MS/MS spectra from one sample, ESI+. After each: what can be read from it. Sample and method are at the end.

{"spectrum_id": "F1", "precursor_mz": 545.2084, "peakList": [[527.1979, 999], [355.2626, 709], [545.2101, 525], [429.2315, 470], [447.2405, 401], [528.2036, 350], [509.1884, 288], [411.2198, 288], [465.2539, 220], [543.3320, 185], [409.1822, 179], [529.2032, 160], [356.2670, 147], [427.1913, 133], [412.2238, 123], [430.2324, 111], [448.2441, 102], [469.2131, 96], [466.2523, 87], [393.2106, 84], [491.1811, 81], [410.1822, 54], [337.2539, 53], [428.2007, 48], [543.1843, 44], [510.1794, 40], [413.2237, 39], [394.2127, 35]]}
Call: Losses from the precursor: H2O to 527.1979, 2 H2O to 509.1884, SO3 to 465.2539. Formula: undetermined. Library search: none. RT = 290 s

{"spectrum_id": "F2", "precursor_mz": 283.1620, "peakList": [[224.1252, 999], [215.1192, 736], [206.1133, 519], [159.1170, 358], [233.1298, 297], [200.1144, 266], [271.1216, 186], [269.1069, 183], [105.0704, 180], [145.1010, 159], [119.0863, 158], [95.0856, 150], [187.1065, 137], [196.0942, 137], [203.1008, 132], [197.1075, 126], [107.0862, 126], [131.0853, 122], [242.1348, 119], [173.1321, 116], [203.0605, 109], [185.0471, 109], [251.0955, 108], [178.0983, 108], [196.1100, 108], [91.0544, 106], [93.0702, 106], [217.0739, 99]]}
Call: By mass alone: 95.0856 C7H11+. Formula: undetermined. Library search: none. RT = 302 s

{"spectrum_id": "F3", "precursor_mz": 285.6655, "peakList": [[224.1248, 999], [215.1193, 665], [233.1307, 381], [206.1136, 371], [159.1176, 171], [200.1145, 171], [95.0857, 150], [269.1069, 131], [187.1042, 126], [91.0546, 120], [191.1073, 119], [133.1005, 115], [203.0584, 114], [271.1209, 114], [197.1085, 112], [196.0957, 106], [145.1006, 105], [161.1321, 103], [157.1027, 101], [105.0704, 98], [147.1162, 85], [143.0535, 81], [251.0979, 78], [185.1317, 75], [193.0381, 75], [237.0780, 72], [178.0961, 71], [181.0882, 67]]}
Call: Formula: undetermined. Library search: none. RT = 305 s

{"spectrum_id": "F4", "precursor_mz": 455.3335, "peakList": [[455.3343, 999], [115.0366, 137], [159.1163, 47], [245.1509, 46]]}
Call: Best ion formula, uncertain: C24H48NaO6+. RT = 448 s.
Peak assignments: 115.0366 C3H8NaO3+; 159.1163 C12H15+; 455.3343 precursor

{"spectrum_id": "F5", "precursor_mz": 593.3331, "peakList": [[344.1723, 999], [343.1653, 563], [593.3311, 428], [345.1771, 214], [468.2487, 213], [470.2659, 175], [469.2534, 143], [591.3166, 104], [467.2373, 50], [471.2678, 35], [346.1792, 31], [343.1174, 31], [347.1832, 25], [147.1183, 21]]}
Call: C33H45N4O6+; most likely C33H44N4O6 as [M+H]+. No structure assigned. Likely class: Tetrapyrroles and derivatives. RT = 268 s.
Possible structures for C33H44N4O6 [M+H]+ (probability): 0.12 CCC1=C(C)C(=O)NC1CC1=NC(=Cc2[nH]c(CC3NC(=O)C(CC)C3C)c(C)c2CCC(=O)O)C(CCC(=O)O)=C1C (in silico); 0.04 CCC=C(C)C(Cc1[nH]c(C=C2N=C(CC3NC(=O)C(C)=C3CC)C(C)=C2CCC(=O)O)c(CCC(=O)O)c1C)NC=O; 0.84 other
Peak assignments: 343.1653 C19H23N2O4+; 467.2373 C30H31N2O3+; 468.2487 C26H34N3O5+; 469.2534 C30H33N2O3+; 593.3311 precursor

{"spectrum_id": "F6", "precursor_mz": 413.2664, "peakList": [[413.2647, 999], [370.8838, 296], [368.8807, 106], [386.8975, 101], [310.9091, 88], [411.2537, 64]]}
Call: Ion formula C24H38NaO4+; adduct and structure open. A better scan would help confirm this. RT = 356 s

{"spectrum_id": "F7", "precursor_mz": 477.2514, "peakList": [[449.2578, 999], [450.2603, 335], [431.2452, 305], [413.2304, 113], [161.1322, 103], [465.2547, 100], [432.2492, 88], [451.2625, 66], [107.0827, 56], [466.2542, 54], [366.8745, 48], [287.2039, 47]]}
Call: Losses from the precursor: CO to 449.2578, CH2O2 to 431.2452. Formula: undetermined. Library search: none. RT = 338 s

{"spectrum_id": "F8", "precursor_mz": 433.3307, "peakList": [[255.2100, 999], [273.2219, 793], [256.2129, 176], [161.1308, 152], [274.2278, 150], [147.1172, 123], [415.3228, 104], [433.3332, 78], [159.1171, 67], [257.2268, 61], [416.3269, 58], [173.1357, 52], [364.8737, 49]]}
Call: Tentatively Barbourgenin, CC1C2C(CC3C4CCC5CC(O)CCC5(C)C4CCC32C)OC12CCC(CO)CO2 or a related isomer (C27H44O4, [M+H]+). RT = 437 s.
Peak assignments: 147.1172 C11H15+; 159.1171 C12H15+; 255.2100 C19H27+; 257.2268 C19H29+; 273.2219 C19H29O+; 415.3228 C27H43O3+; 433.3332 precursor

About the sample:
Organism or sample type: Mus musculus
Acquired on: maXis
Study design: Mouse samples analysed by C18 reversed-phase LC-MS/MS in 96-well plate format as part of a SEED project.
Preparation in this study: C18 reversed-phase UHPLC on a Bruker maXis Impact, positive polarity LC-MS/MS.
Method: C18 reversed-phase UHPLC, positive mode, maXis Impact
Data set: SEED - select analysis files
Accession: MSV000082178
